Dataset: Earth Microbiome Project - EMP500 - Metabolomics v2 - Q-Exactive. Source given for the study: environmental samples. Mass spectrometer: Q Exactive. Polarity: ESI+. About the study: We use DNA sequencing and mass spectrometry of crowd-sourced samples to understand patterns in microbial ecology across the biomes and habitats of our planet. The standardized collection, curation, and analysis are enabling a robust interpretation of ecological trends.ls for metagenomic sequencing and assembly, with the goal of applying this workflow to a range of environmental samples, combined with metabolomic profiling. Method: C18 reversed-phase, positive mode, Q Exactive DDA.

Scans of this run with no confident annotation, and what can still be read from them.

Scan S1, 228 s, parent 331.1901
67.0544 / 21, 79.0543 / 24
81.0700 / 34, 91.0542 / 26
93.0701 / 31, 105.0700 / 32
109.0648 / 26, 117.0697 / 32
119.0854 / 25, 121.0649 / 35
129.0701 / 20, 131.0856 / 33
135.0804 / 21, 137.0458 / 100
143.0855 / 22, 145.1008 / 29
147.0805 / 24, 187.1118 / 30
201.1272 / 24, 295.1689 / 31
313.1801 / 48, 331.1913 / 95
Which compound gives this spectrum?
The ion is C20H27O4+. Confidence 0.99.
Assigned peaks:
- m/z 331.1913 C20H27O4+ precursor
- m/z 313.1801 C20H25O3+ (H2O lost)
- m/z 295.1689 C20H23O2+ (2 H2O lost)
- m/z 201.1272 C14H17O+
- m/z 187.1118 C13H15O+
- m/z 147.0805 C10H11O+
- m/z 145.1008 C11H13+
- m/z 143.0855 C11H11+
- m/z 135.0804 C9H11O+
- m/z 131.0856 C10H11+
- m/z 129.0701 C10H9+
- m/z 121.0649 C8H9O+
- m/z 119.0854 C9H11+
- m/z 117.0697 C9H9+
- m/z 109.0648 C7H9O+
- m/z 105.0700 C8H9+
- m/z 93.0701 C7H9+
- m/z 91.0542 C7H7+
- m/z 81.0700 C6H9+
- m/z 79.0543 C6H7+
- m/z 67.0544 C5H7+

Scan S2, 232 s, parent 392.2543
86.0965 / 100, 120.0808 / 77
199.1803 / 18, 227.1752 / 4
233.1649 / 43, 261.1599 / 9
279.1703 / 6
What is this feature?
Tentatively Leu-Leu-Phe, CC(C)CC(N)C(=O)NC(CC(C)C)C(=O)NC(Cc1ccccc1)C(=O)O or a related isomer (C21H33N3O4, [M+H]+). Confidence 0.52.
Assigned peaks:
- m/z 279.1703 C15H23N2O3+
- m/z 261.1599 C15H21N2O2+
- m/z 233.1649 C14H21N2O+
- m/z 199.1803 C11H23N2O+
- m/z 120.0808 C8H10N+
- m/z 86.0965 C5H12N+
Structure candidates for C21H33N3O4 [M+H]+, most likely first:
- Leu-Leu-Phe, CC(C)CC(N)C(=O)NC(CC(C)C)C(=O)NC(Cc1ccccc1)C(=O)O (0.21)
- Ile-Leu-Phe, CCC(C)C(N)C(=O)NC(CC(C)C)C(=O)NC(Cc1ccccc1)C(=O)O (0.05)
- Leu-Ile-Phe, CCC(C)C(NC(=O)C(N)CC(C)C)C(=O)NC(Cc1ccccc1)C(=O)O (0.05)
- Ile-Ile-Phe, CCC(C)C(N)C(=O)NC(C(=O)NC(Cc1ccccc1)C(=O)O)C(C)CC (0.04)
- other (0.65)

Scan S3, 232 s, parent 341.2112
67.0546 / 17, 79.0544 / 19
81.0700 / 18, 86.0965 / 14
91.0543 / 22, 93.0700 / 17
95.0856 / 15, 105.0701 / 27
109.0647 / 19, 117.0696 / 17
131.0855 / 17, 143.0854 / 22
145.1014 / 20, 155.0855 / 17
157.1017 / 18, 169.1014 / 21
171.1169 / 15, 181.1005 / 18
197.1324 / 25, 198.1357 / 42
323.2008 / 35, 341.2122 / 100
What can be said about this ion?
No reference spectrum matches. No confident formula. Neutral losses: H2O to 323.2008. Fragments with one fitting formula: 171.1169 C13H15+, 169.1014 C13H13+, 155.0855 C12H11+, 145.1014 C11H13+, 143.0854 C11H11+, 131.0855 C10H11+, 117.0696 C9H9+, 109.0647 C7H9O+, 105.0701 C8H9+, 95.0856 C7H11+, 93.0700 C7H9+, 91.0543 C7H7+, 86.0965 C5H12N+, 81.0700 C6H9+, 79.0544 C6H7+, 67.0546 C5H7+.

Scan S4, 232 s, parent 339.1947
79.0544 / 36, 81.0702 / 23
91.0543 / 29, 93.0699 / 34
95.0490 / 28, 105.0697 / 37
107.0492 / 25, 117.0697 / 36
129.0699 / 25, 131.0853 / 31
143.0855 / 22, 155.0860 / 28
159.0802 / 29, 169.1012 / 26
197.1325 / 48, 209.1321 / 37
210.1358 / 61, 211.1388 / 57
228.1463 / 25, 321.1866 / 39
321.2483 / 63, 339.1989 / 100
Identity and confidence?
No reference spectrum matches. No confident formula. Fragments with one fitting formula: 169.1012 C13H13+, 155.0860 C12H11+, 143.0855 C11H11+, 131.0853 C10H11+, 129.0699 C10H9+, 117.0697 C9H9+, 107.0492 C7H7O+, 105.0697 C8H9+, 95.0490 C6H7O+, 93.0699 C7H9+, 91.0543 C7H7+, 81.0702 C6H9+, 79.0544 C6H7+.

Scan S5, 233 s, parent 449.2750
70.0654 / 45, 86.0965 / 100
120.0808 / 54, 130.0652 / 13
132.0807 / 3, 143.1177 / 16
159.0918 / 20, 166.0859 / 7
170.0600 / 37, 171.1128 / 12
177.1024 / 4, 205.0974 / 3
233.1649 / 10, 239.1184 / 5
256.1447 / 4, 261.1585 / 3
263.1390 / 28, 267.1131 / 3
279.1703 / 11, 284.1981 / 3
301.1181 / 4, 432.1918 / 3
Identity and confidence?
Likely formula C23H36N4O5 ([M+H]+, ion C23H37N4O5+). Confidence 0.74.
Assigned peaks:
- m/z 279.1703 C15H23N2O3+
- m/z 263.1390 C14H19N2O3+
- m/z 256.1447 C15H18N3O+
- m/z 239.1184 C15H15N2O+
- m/z 233.1649 C14H21N2O+
- m/z 171.1128 C8H15N2O2+
- m/z 170.0600 C11H8NO+
- m/z 166.0859 C9H12NO2+
- m/z 159.0918 C10H11N2+
- m/z 143.1177 C7H15N2O+
- m/z 130.0652 C9H8N+
- m/z 120.0808 C8H10N+
- m/z 86.0965 C5H12N+
- m/z 70.0654 C4H8N+

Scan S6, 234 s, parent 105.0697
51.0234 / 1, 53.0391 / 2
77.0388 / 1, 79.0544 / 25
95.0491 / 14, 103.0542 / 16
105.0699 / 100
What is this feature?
The ion is C8H9+.

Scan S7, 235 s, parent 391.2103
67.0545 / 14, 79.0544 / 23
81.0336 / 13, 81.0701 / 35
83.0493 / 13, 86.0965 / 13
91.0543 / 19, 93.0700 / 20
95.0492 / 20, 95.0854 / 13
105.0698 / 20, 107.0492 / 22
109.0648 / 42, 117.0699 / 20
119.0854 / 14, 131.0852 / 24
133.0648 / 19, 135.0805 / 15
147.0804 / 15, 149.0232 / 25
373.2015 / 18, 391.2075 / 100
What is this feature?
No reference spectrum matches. No confident formula. Fragments with one fitting formula: 135.0805 C9H11O+, 131.0852 C10H11+, 119.0854 C9H11+, 117.0699 C9H9+, 109.0648 C7H9O+, 107.0492 C7H7O+, 105.0698 C8H9+, 95.0854 C7H11+, 95.0492 C6H7O+, 93.0700 C7H9+, 91.0543 C7H7+, 86.0965 C5H12N+, 83.0493 C5H7O+, 81.0701 C6H9+, 81.0336 C5H5O+, 79.0544 C6H7+, 67.0545 C5H7+.

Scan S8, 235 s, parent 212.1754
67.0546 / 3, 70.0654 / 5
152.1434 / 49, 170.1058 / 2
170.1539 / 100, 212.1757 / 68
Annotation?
Likely formula C11H21N3O ([M+H]+, ion C11H22N3O+). Confidence 0.81.
Assigned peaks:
- m/z 212.1757 C11H22N3O+ precursor
- m/z 170.1539 C10H20NO+ (CH2N2 lost)
- m/z 152.1434 C10H18N+ (CH4N2O lost)
- m/z 70.0654 C4H8N+

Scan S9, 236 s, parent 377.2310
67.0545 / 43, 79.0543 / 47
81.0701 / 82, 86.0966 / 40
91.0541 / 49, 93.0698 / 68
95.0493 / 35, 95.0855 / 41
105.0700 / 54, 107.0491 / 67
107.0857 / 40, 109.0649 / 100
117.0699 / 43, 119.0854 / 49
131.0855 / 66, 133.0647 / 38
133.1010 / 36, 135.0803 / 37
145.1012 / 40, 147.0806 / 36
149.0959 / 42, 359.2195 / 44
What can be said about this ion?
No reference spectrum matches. No confident formula. Neutral losses: H2O to 359.2195. Fragments with one fitting formula: 149.0959 C10H13O+, 145.1012 C11H13+, 135.0803 C9H11O+, 133.1010 C10H13+, 131.0855 C10H11+, 119.0854 C9H11+, 117.0699 C9H9+, 109.0649 C7H9O+, 107.0857 C8H11+, 107.0491 C7H7O+, 105.0700 C8H9+, 95.0855 C7H11+, 95.0493 C6H7O+, 93.0698 C7H9+, 91.0541 C7H7+, 86.0966 C5H12N+, 81.0701 C6H9+, 79.0543 C6H7+, 67.0545 C5H7+.

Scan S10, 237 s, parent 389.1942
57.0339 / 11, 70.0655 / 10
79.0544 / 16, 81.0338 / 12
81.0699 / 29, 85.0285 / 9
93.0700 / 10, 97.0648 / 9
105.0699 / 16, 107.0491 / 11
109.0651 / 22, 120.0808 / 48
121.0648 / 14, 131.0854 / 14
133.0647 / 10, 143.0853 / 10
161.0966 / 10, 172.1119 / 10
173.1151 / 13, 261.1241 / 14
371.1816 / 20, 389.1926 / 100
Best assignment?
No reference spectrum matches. No confident formula. Fragments with one fitting formula: 172.1119 C12H14N+, 143.0853 C11H11+, 131.0854 C10H11+, 121.0648 C8H9O+, 120.0808 C8H10N+, 109.0651 C7H9O+, 107.0491 C7H7O+, 105.0699 C8H9+, 97.0648 C6H9O+, 93.0700 C7H9+, 85.0285 C4H5O2+, 81.0699 C6H9+, 81.0338 C5H5O+, 79.0544 C6H7+, 70.0655 C4H8N+, 57.0339 C3H5O+.

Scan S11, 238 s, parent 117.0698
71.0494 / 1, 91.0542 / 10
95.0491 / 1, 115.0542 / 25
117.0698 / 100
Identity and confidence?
The ion is C9H9+.

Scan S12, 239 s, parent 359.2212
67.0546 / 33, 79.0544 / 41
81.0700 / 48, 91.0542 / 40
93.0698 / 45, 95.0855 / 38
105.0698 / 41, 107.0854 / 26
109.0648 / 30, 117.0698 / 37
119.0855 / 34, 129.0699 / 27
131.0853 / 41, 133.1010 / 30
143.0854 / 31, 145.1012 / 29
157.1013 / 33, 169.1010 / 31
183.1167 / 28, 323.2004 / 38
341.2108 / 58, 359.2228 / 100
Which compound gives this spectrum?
The ion is C22H31O4+. This scan alone may not settle the call. Confidence 0.98.
Assigned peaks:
- m/z 359.2228 C22H31O4+ precursor
- m/z 341.2108 C22H29O3+ (H2O lost)
- m/z 323.2004 C22H27O2+ (2 H2O lost)
- m/z 183.1167 C14H15+
- m/z 169.1010 C13H13+
- m/z 157.1013 C12H13+
- m/z 145.1012 C11H13+
- m/z 143.0854 C11H11+
- m/z 133.1010 C10H13+
- m/z 131.0853 C10H11+
- m/z 129.0699 C10H9+
- m/z 119.0855 C9H11+
- m/z 117.0698 C9H9+
- m/z 109.0648 C7H9O+
- m/z 107.0854 C8H11+
- m/z 105.0698 C8H9+
- m/z 95.0855 C7H11+
- m/z 93.0698 C7H9+
- m/z 91.0542 C7H7+
- m/z 81.0700 C6H9+
- m/z 79.0544 C6H7+
- m/z 67.0546 C5H7+

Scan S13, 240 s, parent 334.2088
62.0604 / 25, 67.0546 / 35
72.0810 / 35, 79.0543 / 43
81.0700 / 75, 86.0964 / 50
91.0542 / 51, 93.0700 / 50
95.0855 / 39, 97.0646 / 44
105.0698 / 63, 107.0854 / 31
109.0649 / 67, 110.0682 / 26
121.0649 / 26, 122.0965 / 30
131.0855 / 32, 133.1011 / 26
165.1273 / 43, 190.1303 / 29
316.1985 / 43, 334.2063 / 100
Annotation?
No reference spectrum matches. No confident formula. Neutral losses: H2O to 316.1985. Fragments with one fitting formula: 165.1273 C11H17O+, 133.1011 C10H13+, 131.0855 C10H11+, 122.0965 C8H12N+, 121.0649 C8H9O+, 109.0649 C7H9O+, 107.0854 C8H11+, 105.0698 C8H9+, 97.0646 C6H9O+, 95.0855 C7H11+, 93.0700 C7H9+, 91.0542 C7H7+, 86.0964 C5H12N+, 81.0700 C6H9+, 79.0543 C6H7+, 72.0810 C4H10N+, 67.0546 C5H7+, 62.0604 C2H8NO+.

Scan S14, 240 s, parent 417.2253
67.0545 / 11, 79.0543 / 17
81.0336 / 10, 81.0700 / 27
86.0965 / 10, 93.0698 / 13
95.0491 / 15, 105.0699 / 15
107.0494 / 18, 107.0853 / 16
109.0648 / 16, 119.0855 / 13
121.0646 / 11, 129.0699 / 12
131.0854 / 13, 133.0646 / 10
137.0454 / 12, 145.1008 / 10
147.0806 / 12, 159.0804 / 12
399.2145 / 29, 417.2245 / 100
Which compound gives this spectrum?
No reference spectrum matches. Formula candidates: C20H29N6O4+ 0.19. Neutral losses: H2O to 399.2145. Fragments with one fitting formula: 145.1008 C11H13+, 137.0454 C5H5N4O+, 131.0854 C10H11+, 129.0699 C10H9+, 121.0646 C8H9O+, 119.0855 C9H11+, 109.0648 C7H9O+, 107.0853 C8H11+, 107.0494 C7H7O+, 105.0699 C8H9+, 95.0491 C6H7O+, 93.0698 C7H9+, 86.0965 C5H12N+, 81.0700 C6H9+, 81.0336 C5H5O+, 79.0543 C6H7+, 67.0545 C5H7+.

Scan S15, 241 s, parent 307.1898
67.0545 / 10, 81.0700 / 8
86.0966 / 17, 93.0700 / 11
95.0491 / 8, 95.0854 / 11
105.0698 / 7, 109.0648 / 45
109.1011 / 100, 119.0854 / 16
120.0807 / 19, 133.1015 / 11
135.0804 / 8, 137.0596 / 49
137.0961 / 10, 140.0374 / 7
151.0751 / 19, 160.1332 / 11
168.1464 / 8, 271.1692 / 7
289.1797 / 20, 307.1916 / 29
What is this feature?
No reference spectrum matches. No confident formula. Neutral losses: H2O to 289.1797. Fragments with one fitting formula: 160.1332 C8H18NO2+, 137.0961 C9H13O+, 135.0804 C9H11O+, 133.1015 C10H13+, 120.0807 C8H10N+, 119.0854 C9H11+, 109.1011 C8H13+, 109.0648 C7H9O+, 105.0698 C8H9+, 95.0854 C7H11+, 95.0491 C6H7O+, 93.0700 C7H9+, 86.0966 C5H12N+, 81.0700 C6H9+, 67.0545 C5H7+.

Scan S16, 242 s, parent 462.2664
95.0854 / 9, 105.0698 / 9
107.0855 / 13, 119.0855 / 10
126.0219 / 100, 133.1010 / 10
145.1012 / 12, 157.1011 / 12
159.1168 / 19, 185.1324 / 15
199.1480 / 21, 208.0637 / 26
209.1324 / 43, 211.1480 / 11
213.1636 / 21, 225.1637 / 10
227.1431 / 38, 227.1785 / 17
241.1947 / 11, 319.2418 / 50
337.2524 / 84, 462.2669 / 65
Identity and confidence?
Best ion formula, uncertain: C26H40NO4S+. Confidence 0.64.
Assigned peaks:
- m/z 462.2669 C26H40NO4S+ precursor
- m/z 337.2524 C24H33O+
- m/z 319.2418 C24H31+
- m/z 241.1947 C18H25+
- m/z 227.1785 C17H23+
- m/z 227.1431 C16H19O+
- m/z 225.1637 C17H21+
- m/z 213.1636 C16H21+
- m/z 211.1480 C16H19+
- m/z 209.1324 C16H17+
- m/z 208.0637 C7H14NO4S+
- m/z 199.1480 C15H19+
- m/z 185.1324 C14H17+
- m/z 159.1168 C12H15+
- m/z 157.1011 C12H13+
- m/z 145.1012 C11H13+
- m/z 133.1010 C10H13+
- m/z 126.0219 C2H8NO3S+
- m/z 119.0855 C9H11+
- m/z 107.0855 C8H11+
- m/z 105.0698 C8H9+
- m/z 95.0854 C7H11+

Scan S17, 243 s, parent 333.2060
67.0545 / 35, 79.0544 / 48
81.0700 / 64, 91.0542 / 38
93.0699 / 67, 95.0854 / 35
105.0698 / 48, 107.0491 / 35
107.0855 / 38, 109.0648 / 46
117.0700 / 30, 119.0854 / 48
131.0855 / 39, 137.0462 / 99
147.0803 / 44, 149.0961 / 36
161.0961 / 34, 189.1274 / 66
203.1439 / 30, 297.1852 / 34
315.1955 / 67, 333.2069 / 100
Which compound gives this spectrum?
The ion is C20H29O4+. Confidence 1.00.
Assigned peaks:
- m/z 333.2069 C20H29O4+ precursor
- m/z 315.1955 C20H27O3+ (H2O lost)
- m/z 297.1852 C20H25O2+ (2 H2O lost)
- m/z 203.1439 C14H19O+
- m/z 189.1274 C13H17O+
- m/z 161.0961 C11H13O+
- m/z 149.0961 C10H13O+
- m/z 147.0803 C10H11O+
- m/z 131.0855 C10H11+
- m/z 119.0854 C9H11+
- m/z 117.0700 C9H9+
- m/z 109.0648 C7H9O+
- m/z 107.0855 C8H11+
- m/z 107.0491 C7H7O+
- m/z 105.0698 C8H9+
- m/z 95.0854 C7H11+
- m/z 93.0699 C7H9+
- m/z 91.0542 C7H7+
- m/z 81.0700 C6H9+
- m/z 79.0544 C6H7+
- m/z 67.0545 C5H7+

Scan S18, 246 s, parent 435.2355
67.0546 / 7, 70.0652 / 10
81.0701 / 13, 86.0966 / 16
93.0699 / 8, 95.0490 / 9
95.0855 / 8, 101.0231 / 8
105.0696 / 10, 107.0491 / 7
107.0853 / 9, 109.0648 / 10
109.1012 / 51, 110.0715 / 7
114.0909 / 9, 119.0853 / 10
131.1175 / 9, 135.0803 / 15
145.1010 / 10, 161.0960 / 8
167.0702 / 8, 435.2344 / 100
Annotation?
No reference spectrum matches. Formula candidates: C20H31N6O5+ 0.08. Fragments with one fitting formula: 145.1010 C11H13+, 135.0803 C9H11O+, 131.1175 C6H15N2O+, 119.0853 C9H11+, 114.0909 C6H12NO+, 110.0715 C5H8N3+, 109.1012 C8H13+, 109.0648 C7H9O+, 107.0853 C8H11+, 107.0491 C7H7O+, 105.0696 C8H9+, 101.0231 C4H5O3+, 95.0855 C7H11+, 95.0490 C6H7O+, 93.0699 C7H9+, 86.0966 C5H12N+, 81.0701 C6H9+, 70.0652 C4H8N+, 67.0546 C5H7+.

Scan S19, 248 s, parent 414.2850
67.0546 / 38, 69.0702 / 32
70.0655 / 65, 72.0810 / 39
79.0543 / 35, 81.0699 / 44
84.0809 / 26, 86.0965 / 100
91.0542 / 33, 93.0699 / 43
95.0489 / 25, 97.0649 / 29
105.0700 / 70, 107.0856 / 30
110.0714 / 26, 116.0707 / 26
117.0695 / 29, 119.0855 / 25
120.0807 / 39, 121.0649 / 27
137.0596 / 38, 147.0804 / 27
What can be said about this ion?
Best ion formula, uncertain: C22H40NO6+. Another ion of the same compound would help confirm this. Confidence 0.75.
Assigned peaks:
- m/z 147.0804 C10H11O+
- m/z 137.0596 C8H9O2+
- m/z 121.0649 C8H9O+
- m/z 120.0807 C8H10N+
- m/z 119.0855 C9H11+
- m/z 117.0695 C9H9+
- m/z 116.0707 C5H10NO2+
- m/z 107.0856 C8H11+
- m/z 105.0700 C8H9+
- m/z 97.0649 C6H9O+
- m/z 95.0489 C6H7O+
- m/z 93.0699 C7H9+
- m/z 91.0542 C7H7+
- m/z 86.0965 C5H12N+
- m/z 84.0809 C5H10N+
- m/z 81.0699 C6H9+
- m/z 79.0543 C6H7+
- m/z 72.0810 C4H10N+
- m/z 70.0655 C4H8N+
- m/z 69.0702 C5H9+
- m/z 67.0546 C5H7+

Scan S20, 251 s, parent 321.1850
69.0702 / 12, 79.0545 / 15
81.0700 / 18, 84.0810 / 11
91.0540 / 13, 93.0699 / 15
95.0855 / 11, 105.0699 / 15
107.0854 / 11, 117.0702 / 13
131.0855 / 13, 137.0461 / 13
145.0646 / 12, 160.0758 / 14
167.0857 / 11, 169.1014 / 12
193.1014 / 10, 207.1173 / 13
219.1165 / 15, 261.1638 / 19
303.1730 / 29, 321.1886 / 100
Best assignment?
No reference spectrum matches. No confident formula. Neutral losses: C2H4O2 to 261.1638. Fragments with one fitting formula: 169.1014 C13H13+, 131.0855 C10H11+, 117.0702 C9H9+, 107.0854 C8H11+, 105.0699 C8H9+, 95.0855 C7H11+, 93.0699 C7H9+, 91.0540 C7H7+, 84.0810 C5H10N+, 81.0700 C6H9+, 79.0545 C6H7+, 69.0702 C5H9+.

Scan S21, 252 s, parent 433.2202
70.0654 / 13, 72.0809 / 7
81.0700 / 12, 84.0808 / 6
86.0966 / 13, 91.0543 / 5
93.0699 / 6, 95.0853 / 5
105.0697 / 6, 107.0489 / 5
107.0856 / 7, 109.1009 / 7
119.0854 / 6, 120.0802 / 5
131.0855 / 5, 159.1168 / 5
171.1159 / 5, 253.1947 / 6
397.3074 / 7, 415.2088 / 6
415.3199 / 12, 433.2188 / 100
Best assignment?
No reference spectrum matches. No confident formula. Neutral losses: H2O to 415.2088. Fragments with one fitting formula: 159.1168 C12H15+, 131.0855 C10H11+, 119.0854 C9H11+, 109.1009 C8H13+, 107.0856 C8H11+, 107.0489 C7H7O+, 105.0697 C8H9+, 95.0853 C7H11+, 93.0699 C7H9+, 91.0543 C7H7+, 86.0966 C5H12N+, 84.0808 C5H10N+, 81.0700 C6H9+, 72.0809 C4H10N+, 70.0654 C4H8N+.

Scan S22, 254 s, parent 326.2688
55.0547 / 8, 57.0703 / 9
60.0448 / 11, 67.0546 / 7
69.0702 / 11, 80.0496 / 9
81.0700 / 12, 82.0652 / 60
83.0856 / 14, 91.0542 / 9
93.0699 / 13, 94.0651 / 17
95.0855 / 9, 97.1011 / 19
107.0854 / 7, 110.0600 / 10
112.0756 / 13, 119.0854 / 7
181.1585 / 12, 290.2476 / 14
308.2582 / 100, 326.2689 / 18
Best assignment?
Tentatively the lipid SPB 19:3;O3 (C19H35NO3, [M+H]+). Confidence 0.75.
Assigned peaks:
- m/z 326.2689 C19H36NO3+ precursor
- m/z 308.2582 C19H34NO2+ (H2O lost)
- m/z 290.2476 C19H32NO+ (2 H2O lost)
- m/z 181.1585 C12H21O+
- m/z 119.0854 C9H11+
- m/z 112.0756 C6H10NO+
- m/z 110.0600 C6H8NO+
- m/z 107.0854 C8H11+
- m/z 97.1011 C7H13+
- m/z 95.0855 C7H11+
- m/z 94.0651 C6H8N+
- m/z 93.0699 C7H9+
- m/z 91.0542 C7H7+
- m/z 83.0856 C6H11+
- m/z 82.0652 C5H8N+
- m/z 81.0700 C6H9+
- m/z 80.0496 C5H6N+
- m/z 69.0702 C5H9+
- m/z 67.0546 C5H7+
- m/z 60.0448 C2H6NO+
- m/z 57.0703 C4H9+
- m/z 55.0547 C4H7+
